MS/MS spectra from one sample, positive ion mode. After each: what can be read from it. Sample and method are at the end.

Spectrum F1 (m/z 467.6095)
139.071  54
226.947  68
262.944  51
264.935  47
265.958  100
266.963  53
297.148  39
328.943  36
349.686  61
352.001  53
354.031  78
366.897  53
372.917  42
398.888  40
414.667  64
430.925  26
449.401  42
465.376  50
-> Likely inorganic or metal-containing ion. Confidence 0.65. RT = 9.5 min

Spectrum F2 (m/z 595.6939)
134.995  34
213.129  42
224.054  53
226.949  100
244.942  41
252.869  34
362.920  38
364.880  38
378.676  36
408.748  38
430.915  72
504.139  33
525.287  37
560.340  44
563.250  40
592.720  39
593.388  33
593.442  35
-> Likely inorganic or metal-containing ion. Confidence 0.65. RT = 9.7 min

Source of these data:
Species: Homo sapiens
MS platform: maXis
Preparation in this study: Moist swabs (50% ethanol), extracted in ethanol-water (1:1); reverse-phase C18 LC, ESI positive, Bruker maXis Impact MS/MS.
Clinical group: healthy
Method: electrospray ionization (positive), C18 reverse phase, maXis Impact
Extract: ethanol-water (1:1)
Material: skin swab
Study: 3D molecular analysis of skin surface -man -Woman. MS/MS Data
